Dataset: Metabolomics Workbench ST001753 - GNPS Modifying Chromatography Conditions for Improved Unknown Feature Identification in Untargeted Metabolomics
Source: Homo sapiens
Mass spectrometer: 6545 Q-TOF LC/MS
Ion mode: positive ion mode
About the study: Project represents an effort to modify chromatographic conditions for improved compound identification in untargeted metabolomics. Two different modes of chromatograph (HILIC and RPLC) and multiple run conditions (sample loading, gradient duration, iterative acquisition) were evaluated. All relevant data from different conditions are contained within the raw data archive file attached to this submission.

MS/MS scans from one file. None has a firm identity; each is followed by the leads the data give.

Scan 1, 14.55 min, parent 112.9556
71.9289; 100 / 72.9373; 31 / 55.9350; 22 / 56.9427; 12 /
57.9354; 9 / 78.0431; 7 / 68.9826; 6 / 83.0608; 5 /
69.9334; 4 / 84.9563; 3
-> Reads as inorganic or metal-containing ion. (p = 0.80)

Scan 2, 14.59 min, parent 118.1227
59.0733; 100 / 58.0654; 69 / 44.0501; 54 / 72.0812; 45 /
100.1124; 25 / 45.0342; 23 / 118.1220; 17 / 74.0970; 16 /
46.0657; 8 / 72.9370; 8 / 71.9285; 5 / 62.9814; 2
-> Likely N,N-Diethylethanolamine, CCN(CC)CCO (C6H15NO, [M+H]+). Likely class: Organonitrogen compounds. (p = 0.80).
Annotated peaks: 44.0501 C2H6N+ loss of C4H10O; 45.0342 C2H5O+ loss of C4H11N; 46.0657 C2H8N+ loss of C4H8O; 58.0654 C3H8N+ loss of C3H8O; 72.0812 C4H10N+ loss of C2H6O; 74.0970 C4H12N+ loss of C2H4O; 100.1124 C6H14N+ loss of H2O; 118.1220 C6H16NO+ precursor
Structure candidates for C6H15NO [M+H]+, most likely first: N,N-Diethylethanolamine, CCN(CC)CCO (80%); other (20%)

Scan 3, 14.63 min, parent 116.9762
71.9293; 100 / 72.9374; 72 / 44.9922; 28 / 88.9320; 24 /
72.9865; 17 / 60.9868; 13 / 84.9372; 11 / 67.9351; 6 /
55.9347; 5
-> Reads as inorganic or metal-containing ion. (p = 0.80)

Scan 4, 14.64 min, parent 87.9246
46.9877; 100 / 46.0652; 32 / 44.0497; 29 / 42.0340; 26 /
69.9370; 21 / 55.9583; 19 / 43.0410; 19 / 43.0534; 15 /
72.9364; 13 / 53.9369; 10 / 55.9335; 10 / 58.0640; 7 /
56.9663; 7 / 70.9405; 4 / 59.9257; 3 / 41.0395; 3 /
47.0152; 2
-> Reads as inorganic or metal-containing ion. A better scan would help confirm this. (p = 0.78)

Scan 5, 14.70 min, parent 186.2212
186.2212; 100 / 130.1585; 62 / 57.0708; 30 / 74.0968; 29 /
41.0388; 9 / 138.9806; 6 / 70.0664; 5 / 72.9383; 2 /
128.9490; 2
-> Best ion formula, uncertain: C12H28N+. This spectrum alone may not be enough to confirm it. (p = 0.78).
Annotated peaks: 41.0388 C3H5+ loss of C9H23N; 74.0968 C4H12N+ loss of C8H16; 130.1585 C8H20N+ loss of C4H8; 186.2212 C12H28N+ precursor

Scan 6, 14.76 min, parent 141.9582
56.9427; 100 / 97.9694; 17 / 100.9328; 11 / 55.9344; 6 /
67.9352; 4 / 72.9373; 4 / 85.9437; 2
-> Reads as inorganic or metal-containing ion. (p = 0.80)

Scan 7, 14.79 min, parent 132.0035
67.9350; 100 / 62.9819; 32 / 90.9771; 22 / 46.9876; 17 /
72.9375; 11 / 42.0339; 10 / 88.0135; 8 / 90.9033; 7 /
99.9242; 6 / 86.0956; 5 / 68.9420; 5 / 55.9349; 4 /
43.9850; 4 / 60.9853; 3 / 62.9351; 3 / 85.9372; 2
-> Reads as inorganic or metal-containing ion. (p = 0.80)

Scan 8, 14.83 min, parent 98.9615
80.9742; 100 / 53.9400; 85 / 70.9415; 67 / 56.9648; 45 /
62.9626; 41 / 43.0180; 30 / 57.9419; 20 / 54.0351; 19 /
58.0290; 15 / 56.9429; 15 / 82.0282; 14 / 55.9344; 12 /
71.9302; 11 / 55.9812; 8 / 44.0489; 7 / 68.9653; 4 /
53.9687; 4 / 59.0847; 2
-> Reads as inorganic or metal-containing ion. (p = 0.80)

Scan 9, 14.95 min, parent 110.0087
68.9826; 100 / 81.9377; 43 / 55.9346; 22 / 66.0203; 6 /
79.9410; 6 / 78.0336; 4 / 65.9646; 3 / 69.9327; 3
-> Reads as inorganic or metal-containing ion. (p = 0.80)

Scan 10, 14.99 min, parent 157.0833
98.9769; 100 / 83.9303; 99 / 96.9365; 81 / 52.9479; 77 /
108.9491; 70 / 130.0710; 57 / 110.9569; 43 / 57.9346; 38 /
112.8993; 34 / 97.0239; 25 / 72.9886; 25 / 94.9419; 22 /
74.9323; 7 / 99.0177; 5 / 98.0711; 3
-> Losses from the precursor: HCN to 130.0710. By mass alone: 99.0177 C3H3N2O2+. No formula scored well. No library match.

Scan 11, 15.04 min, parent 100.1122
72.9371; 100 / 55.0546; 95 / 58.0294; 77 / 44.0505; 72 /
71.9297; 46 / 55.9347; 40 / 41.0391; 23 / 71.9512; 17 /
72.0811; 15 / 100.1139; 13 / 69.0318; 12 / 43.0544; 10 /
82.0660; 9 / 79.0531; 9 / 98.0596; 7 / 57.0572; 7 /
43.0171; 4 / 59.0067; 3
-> Likely formula C6H13N ([M+H]+, ion C6H14N+). Some main peaks are unassigned, so the spectrum may be mixed.

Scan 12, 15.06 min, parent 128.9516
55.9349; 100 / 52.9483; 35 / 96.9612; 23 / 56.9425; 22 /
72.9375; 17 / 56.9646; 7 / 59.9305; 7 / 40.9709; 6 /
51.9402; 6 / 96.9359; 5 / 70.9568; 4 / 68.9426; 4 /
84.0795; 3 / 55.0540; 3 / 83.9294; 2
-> Reads as inorganic or metal-containing ion. (p = 0.80)

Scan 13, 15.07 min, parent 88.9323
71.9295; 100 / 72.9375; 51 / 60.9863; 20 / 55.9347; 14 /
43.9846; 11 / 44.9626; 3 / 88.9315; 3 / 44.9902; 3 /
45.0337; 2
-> Reads as inorganic or metal-containing ion. (p = 0.80)

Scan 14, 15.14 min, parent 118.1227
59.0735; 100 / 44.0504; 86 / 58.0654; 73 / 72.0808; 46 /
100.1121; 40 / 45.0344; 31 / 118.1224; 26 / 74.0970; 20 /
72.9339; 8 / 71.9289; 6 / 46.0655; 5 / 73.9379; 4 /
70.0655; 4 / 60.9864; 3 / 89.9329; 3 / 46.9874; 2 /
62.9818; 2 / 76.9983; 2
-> Likely N,N-Diethylethanolamine, CCN(CC)CCO (C6H15NO, [M+H]+). Likely class: Organonitrogen compounds. (p = 0.80).
Annotated peaks: 46.0655 C2H8N+ loss of C4H8O; 58.0654 C3H8N+ loss of C3H8O; 72.0808 C4H10N+ loss of C2H6O; 74.0970 C4H12N+ loss of C2H4O; 100.1121 C6H14N+ loss of H2O; 118.1224 C6H16NO+ precursor
Structure candidates for C6H15NO [M+H]+, most likely first: N,N-Diethylethanolamine, CCN(CC)CCO (80%); other (20%)

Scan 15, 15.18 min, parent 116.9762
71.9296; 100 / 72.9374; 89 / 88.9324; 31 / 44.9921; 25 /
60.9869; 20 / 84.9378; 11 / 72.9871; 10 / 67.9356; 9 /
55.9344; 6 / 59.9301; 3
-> Reads as inorganic or metal-containing ion. (p = 0.80)

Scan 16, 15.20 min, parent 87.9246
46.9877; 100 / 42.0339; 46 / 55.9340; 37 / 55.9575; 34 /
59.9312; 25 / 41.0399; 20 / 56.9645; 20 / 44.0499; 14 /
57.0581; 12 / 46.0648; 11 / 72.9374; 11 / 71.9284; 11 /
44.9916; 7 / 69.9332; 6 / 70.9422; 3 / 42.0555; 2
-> Reads as inorganic or metal-containing ion. (p = 0.80)

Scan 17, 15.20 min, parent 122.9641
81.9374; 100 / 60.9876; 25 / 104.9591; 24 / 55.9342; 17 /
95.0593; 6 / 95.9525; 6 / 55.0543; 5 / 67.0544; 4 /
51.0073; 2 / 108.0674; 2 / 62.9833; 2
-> Reads as inorganic or metal-containing ion. (p = 0.80)

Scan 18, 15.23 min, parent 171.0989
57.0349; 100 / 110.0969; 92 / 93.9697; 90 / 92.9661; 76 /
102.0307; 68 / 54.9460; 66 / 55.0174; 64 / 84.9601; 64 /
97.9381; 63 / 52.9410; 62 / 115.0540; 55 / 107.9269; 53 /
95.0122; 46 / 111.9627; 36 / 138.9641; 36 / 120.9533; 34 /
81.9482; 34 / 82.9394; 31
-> No formula scored well. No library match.

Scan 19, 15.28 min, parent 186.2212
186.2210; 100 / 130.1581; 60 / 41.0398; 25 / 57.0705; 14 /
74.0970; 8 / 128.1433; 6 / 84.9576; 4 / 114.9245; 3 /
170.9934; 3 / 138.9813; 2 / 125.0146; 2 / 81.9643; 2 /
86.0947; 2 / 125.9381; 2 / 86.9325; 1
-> Best ion formula, uncertain: C12H28N+. This spectrum alone may not be enough to confirm it. (p = 0.84).
Annotated peaks: 57.0705 C4H9+ loss of C8H19N; 74.0970 C4H12N+ loss of C8H16; 128.1433 C8H18N+ loss of C4H10; 130.1581 C8H20N+ loss of C4H8; 186.2210 C12H28N+ precursor

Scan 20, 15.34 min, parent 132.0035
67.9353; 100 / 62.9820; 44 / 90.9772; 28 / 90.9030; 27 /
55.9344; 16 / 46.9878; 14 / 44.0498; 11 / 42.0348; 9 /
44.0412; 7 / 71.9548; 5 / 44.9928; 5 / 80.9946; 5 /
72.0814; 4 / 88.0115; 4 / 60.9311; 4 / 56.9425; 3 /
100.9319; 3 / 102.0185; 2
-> Reads as inorganic or metal-containing ion. (p = 0.80)

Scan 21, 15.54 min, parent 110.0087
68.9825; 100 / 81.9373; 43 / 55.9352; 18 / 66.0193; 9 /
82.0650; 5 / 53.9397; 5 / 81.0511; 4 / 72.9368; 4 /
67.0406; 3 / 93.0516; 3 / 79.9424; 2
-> Reads as inorganic or metal-containing ion. (p = 0.80)

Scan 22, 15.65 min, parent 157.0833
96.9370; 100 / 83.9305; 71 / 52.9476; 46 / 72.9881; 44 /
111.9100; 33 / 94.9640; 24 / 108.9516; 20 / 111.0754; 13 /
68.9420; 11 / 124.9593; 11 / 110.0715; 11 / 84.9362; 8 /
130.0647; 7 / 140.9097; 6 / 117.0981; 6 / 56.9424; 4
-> Reads as inorganic or metal-containing ion. (p = 0.80)

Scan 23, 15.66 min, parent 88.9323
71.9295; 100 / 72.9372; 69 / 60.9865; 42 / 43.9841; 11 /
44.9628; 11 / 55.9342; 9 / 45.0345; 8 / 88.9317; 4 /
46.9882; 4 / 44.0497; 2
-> Reads as inorganic or metal-containing ion. (p = 0.80)

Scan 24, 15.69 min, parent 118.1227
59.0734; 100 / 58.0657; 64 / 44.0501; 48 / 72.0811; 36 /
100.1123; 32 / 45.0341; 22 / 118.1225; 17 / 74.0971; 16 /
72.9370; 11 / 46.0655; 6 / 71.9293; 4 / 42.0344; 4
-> Likely N,N-Diethylethanolamine, CCN(CC)CCO (C6H15NO, [M+H]+). Likely class: Organonitrogen compounds. (p = 0.80).
Annotated peaks: 44.0501 C2H6N+ loss of C4H10O; 45.0341 C2H5O+ loss of C4H11N; 46.0655 C2H8N+ loss of C4H8O; 58.0657 C3H8N+ loss of C3H8O; 72.0811 C4H10N+ loss of C2H6O; 74.0971 C4H12N+ loss of C2H4O; 100.1123 C6H14N+ loss of H2O; 118.1225 C6H16NO+ precursor
Structure candidates for C6H15NO [M+H]+, most likely first: N,N-Diethylethanolamine, CCN(CC)CCO (80%); other (20%)

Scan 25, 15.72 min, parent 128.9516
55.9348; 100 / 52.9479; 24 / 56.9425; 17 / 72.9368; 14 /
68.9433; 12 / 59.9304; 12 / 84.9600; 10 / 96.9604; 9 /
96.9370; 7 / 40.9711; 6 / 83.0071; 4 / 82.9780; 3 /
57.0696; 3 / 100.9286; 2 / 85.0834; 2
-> Reads as inorganic or metal-containing ion. (p = 0.80)
